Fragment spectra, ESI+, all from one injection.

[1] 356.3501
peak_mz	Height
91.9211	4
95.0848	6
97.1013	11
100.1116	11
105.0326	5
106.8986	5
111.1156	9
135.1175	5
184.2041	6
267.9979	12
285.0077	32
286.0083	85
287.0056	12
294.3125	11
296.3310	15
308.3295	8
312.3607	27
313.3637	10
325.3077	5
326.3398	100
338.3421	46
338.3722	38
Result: Ion C22H46NO2+, likely [M+H]+ of C22H45NO2; structure open. Eluted at 47.9 min.

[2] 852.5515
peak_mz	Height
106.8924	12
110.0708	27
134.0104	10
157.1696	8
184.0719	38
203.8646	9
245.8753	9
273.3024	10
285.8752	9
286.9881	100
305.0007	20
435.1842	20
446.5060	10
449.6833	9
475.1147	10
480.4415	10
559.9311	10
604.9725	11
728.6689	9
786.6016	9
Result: Ion formula probably C43H83NO13P+. Another ion of the same compound would help confirm this. Eluted at 46.7 min.

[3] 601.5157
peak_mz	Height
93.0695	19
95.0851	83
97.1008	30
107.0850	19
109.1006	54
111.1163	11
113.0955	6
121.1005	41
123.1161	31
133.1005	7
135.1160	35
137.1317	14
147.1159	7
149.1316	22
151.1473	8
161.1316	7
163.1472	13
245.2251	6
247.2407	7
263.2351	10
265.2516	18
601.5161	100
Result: Ion C39H69O4+, likely [M+H-H2O]+ of C39H70O5; structure open. Eluted at 48.3 min.
Peaks:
93.0695 = C7H9+
95.0851 = C7H11+
97.1008 = C7H13+
107.0850 = C8H11+
109.1006 = C8H13+
111.1163 = C8H15+
113.0955 = C7H13O+
121.1005 = C9H13+
123.1161 = C9H15+
133.1005 = C10H13+
135.1160 = C10H15+
137.1317 = C10H17+
147.1159 = C11H15+
149.1316 = C11H17+
151.1473 = C11H19+
161.1316 = C12H17+
163.1472 = C12H19+
245.2251 = C18H29+
247.2407 = C18H31+
263.2351 = C18H31O+
265.2516 = C18H33O+
601.5161 = C39H69O4+ precursor

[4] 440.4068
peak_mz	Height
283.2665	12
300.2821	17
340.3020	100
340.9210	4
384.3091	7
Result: Composition C27H54NO3+; not identified further. This scan alone may not settle the call. Much of the strong signal is not assigned to this ion. Eluted at 46.6 min.

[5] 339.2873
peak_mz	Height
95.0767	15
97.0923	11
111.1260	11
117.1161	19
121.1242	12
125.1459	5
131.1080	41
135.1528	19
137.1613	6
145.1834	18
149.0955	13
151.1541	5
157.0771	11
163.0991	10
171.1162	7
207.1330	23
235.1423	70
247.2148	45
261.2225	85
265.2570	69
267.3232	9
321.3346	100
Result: Composition C21H39O3+; not identified further. This scan alone may not settle the call. Much of the strong signal is not assigned to this ion. Eluted at 46.6 min.

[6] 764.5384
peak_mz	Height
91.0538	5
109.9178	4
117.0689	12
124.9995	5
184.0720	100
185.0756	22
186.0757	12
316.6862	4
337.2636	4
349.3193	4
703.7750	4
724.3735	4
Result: Ion formula probably C40H79NO10P+. This scan alone may not settle the call. Eluted at 47.0 min.
Peaks:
91.0538 = C7H7+
117.0689 = C9H9+
124.9995 = C2H6O4P+
184.0720 = C5H15NO4P+

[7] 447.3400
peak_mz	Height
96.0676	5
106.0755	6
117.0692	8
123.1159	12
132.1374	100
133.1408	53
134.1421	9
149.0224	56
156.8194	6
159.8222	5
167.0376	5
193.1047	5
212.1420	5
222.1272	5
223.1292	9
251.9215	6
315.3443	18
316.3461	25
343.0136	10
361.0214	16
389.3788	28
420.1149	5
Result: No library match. Formula: undetermined. Fragments with one fitting formula: 132.1374 C7H18NO+, 123.1159 C9H15+, 117.0692 C9H9+. Eluted at 47.0 min.

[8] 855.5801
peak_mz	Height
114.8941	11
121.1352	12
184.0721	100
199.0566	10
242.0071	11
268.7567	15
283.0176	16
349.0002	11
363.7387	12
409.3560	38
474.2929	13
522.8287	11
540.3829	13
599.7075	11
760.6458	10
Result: Ion C46H84N2O10P+, likely [M+NH4]+ of C46H80NO10P; structure open. Eluted at 48.1 min.
Peaks:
184.0721 = C5H15NO4P+

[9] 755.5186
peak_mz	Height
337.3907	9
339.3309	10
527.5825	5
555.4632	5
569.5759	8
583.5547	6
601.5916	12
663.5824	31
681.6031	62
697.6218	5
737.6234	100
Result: Ion formula probably C42H76O9P+. This scan alone may not settle the call. Much of the strong signal is not assigned to this ion. Eluted at 48.3 min.

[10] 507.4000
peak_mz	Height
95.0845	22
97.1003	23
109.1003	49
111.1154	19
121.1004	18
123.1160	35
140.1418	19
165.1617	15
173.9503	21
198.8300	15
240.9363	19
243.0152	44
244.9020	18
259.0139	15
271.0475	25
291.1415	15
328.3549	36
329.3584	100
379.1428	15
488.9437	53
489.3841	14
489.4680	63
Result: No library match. Formula: undetermined. Fragments with one fitting formula: 140.1418 C9H18N+, 123.1160 C9H15+, 121.1004 C9H13+, 111.1154 C8H15+, 109.1003 C8H13+, 97.1003 C7H13+, 95.0845 C7H11+. Eluted at 48.4 min.

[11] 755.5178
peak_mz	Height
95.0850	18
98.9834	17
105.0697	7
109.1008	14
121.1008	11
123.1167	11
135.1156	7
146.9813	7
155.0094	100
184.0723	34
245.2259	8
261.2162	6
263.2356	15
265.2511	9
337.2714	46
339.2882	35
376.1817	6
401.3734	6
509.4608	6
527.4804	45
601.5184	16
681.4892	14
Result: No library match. Formula: undetermined. Fragments with one fitting formula: 135.1156 C10H15+, 123.1167 C9H15+, 121.1008 C9H13+, 109.1008 C8H13+, 105.0697 C8H9+, 95.0850 C7H11+. Eluted at 47.2 min.

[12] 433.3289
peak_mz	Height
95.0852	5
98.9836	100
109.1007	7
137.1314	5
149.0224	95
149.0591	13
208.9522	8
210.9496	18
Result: Ion formula probably C27H45O4+. Eluted at 47.5 min.

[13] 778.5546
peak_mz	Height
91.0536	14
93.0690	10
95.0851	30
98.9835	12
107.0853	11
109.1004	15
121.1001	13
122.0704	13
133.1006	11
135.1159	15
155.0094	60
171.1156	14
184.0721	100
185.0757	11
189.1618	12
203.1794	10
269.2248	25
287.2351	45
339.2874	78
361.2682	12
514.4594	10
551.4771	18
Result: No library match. Formula: undetermined. Fragments with one fitting formula: 171.1156 C13H15+, 135.1159 C10H15+, 133.1006 C10H13+, 122.0704 C6H8N3+, 121.1001 C9H13+, 109.1004 C8H13+, 107.0853 C8H11+, 95.0851 C7H11+, 93.0690 C7H9+, 91.0536 C7H7+. Eluted at 47.9 min.

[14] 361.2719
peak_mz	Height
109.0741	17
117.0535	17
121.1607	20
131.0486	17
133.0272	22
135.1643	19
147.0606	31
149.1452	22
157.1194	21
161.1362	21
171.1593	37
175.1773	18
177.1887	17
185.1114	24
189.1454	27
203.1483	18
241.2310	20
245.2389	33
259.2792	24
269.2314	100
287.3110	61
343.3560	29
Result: Ion formula probably C23H37O3+. Much of the strong signal is not assigned to this ion. Eluted at 47.8 min.

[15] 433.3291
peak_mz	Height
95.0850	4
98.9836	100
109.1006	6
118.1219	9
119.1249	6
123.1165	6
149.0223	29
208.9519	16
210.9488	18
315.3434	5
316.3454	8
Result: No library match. Formula: undetermined. Fragments with one fitting formula: 123.1165 C9H15+, 118.1219 C6H16NO+, 109.1006 C8H13+. Eluted at 48.5 min.

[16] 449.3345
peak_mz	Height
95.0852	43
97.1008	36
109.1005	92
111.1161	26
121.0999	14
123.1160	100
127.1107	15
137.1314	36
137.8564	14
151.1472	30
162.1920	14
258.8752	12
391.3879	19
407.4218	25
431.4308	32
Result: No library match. Formula: undetermined. Fragments with one fitting formula: 151.1472 C11H19+, 137.1314 C10H17+, 123.1160 C9H15+, 121.0999 C9H13+, 111.1161 C8H15+, 109.1005 C8H13+, 97.1008 C7H13+, 95.0852 C7H11+. Eluted at 47.1 min.

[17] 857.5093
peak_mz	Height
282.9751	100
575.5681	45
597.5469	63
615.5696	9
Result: Ion C43H79NaO13P+, likely [M+Na]+ of C43H79O13P; structure open. This scan alone may not settle the call. Eluted at 46.8 min.
Peaks:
575.5681 = C37H76NaO2+
615.5696 = C41H75O3+

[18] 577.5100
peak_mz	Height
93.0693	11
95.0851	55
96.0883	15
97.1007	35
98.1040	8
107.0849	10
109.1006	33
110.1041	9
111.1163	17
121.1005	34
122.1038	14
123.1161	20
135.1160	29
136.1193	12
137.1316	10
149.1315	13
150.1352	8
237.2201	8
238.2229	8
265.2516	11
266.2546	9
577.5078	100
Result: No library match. Formula: undetermined. Fragments with one fitting formula: 149.1315 C11H17+, 137.1316 C10H17+, 135.1160 C10H15+, 123.1161 C9H15+, 121.1005 C9H13+, 111.1163 C8H15+, 109.1006 C8H13+, 107.0849 C8H11+, 97.1007 C7H13+, 95.0851 C7H11+, 93.0693 C7H9+. Eluted at 48.0 min.

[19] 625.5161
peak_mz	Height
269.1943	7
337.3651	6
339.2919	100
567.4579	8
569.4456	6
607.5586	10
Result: Composition C41H69O4+; not identified further. This scan alone may not settle the call. Eluted at 48.4 min.

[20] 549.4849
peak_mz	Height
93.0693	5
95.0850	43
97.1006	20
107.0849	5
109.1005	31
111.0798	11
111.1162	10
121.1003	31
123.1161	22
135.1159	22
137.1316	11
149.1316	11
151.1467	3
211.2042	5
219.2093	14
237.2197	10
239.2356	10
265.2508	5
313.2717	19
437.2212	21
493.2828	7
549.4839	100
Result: Ion C35H65O4+, likely [M+H-H2O]+ of C35H66O5; structure open. Eluted at 47.6 min.
Peaks:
93.0693 = C7H9+
95.0850 = C7H11+
97.1006 = C7H13+
107.0849 = C8H11+
109.1005 = C8H13+
111.0798 = C7H11O+
111.1162 = C8H15+
121.1003 = C9H13+
123.1161 = C9H15+
135.1159 = C10H15+
137.1316 = C10H17+
149.1316 = C11H17+
151.1467 = C11H19+
211.2042 = C14H27O+
219.2093 = C16H27+
237.2197 = C16H29O+
239.2356 = C16H31O+
265.2508 = C18H33O+
313.2717 = C19H37O3+
549.4839 = C35H65O4+ precursor

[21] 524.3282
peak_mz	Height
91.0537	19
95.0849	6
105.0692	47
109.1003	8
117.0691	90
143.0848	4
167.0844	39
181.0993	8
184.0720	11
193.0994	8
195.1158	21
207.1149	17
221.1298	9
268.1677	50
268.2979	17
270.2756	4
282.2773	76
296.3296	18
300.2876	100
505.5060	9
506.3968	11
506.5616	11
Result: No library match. Formula: undetermined. Fragments with one fitting formula: 117.0691 C9H9+, 109.1003 C8H13+, 105.0692 C8H9+, 95.0849 C7H11+, 91.0537 C7H7+. Commonly read as 91.0537 (benzyl or tropylium), though other structures fit. Eluted at 47.4 min.

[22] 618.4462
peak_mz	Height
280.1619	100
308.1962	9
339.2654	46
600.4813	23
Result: Composition C33H65NO7P+; not identified further. This scan alone may not settle the call. Much of the strong signal is not assigned to this ion. Eluted at 48.4 min.

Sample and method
Sample origin: Homo sapiens
MS platform: LTQ Orbitrap Velos
Extract: MPLEx chloroform/methanol, lipid phase
Method: lipidomics, positive mode, LC-MS/MS, LTQ Orbitrap Velos
Treatment: icMERS-CoV infection
Time: 48 h
Material: primary human airway epithelial cells
Study: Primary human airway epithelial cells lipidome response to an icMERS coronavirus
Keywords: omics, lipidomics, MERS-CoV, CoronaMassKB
